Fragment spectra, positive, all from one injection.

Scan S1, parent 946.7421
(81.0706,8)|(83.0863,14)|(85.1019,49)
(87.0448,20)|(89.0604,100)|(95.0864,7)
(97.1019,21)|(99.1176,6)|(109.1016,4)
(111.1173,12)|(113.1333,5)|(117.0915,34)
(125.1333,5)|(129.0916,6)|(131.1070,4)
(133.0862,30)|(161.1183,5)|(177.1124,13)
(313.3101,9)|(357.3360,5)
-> Fragments with one fitting formula: 117.0915 C6H13O2+, 89.0604 C4H9O2+, 85.1019 C6H13+. Possible markers: 89.0604 (polyethylene glycol unit). No formula scored well. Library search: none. tR 11.2 min.

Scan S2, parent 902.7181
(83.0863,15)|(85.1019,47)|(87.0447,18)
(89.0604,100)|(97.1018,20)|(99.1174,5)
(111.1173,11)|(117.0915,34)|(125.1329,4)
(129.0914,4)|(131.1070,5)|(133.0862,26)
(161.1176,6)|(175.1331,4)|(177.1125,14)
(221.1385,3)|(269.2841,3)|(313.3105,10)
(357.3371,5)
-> Fragments with one fitting formula: 117.0915 C6H13O2+, 89.0604 C4H9O2+, 85.1019 C6H13+. Possible markers: 89.0604 (polyethylene glycol unit). No formula scored well. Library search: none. tR 11.2 min.

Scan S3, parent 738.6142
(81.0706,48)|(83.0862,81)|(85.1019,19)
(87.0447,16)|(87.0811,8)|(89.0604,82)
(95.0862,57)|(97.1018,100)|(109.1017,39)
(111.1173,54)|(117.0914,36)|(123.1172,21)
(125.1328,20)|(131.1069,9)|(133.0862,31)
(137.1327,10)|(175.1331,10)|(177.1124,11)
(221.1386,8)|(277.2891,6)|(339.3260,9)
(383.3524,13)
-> Ion formula probably C40H84NO10+. Another ion of the same compound would help confirm this. tR 11.1 min.

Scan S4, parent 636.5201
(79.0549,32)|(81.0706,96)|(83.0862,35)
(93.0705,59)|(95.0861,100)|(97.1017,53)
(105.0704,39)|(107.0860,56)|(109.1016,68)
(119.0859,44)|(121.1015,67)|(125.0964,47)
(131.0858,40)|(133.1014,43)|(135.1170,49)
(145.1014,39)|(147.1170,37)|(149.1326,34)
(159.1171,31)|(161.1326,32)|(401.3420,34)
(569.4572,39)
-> Fragments with one fitting formula: 109.1016 C8H13+, 95.0861 C7H11+, 81.0706 C6H9+. Formula candidates: C38H70NO6+ (score 0.85, explains 100%). Top candidate: [M+NH4]+ of C38H66O6. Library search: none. tR 11.2 min.

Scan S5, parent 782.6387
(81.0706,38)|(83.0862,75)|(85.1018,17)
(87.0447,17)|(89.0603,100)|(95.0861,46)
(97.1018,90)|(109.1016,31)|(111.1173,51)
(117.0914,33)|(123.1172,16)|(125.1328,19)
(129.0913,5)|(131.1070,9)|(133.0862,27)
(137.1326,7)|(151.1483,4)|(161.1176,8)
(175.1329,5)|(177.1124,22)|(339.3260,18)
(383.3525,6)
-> Ion formula probably C42H88NO11+. Another ion of the same compound would help confirm this. tR 11.1 min.

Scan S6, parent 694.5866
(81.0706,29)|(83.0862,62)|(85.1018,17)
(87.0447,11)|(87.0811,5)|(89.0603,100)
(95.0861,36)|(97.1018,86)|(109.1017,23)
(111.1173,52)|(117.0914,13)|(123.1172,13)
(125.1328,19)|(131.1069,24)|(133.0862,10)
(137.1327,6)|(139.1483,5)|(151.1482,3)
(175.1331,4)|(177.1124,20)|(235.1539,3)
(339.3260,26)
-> Ion formula probably C38H80NO9+. Another ion of the same compound would help confirm this. tR 11.2 min.

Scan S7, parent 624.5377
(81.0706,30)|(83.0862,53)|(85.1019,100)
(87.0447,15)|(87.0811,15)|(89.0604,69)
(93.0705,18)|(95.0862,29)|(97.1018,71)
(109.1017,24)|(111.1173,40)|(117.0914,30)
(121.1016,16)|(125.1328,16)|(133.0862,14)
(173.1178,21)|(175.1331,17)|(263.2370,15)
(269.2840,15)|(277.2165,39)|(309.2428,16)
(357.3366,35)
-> Fragments with one fitting formula: 97.1018 C7H13+, 89.0604 C4H9O2+, 85.1019 C6H13+. Possible markers: 89.0604 (polyethylene glycol unit). No formula scored well. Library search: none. tR 11.2 min.

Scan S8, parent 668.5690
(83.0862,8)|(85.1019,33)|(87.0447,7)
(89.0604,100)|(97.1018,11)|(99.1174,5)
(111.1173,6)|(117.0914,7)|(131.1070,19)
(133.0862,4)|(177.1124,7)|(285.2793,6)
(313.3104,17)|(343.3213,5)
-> Ion formula probably C36H78NO9+. tR 11.2 min.
Chance of each structure for C36H74O9 [M+NH4]+: 11% CCCCCCCCCCCCCCCCOCCOCCOCCOCCOCCOCCOCCOCCOCCCC; 89% other

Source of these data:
Organism or sample type: Mus musculus
MS platform: Q Exactive
Study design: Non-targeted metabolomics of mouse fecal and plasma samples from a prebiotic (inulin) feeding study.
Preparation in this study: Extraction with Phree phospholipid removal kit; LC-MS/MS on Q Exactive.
Run details: material: feces; treatment: inulin prebiotic; extract: Phree phospholipid removal kit
Study: Plasma and Fecal Samples
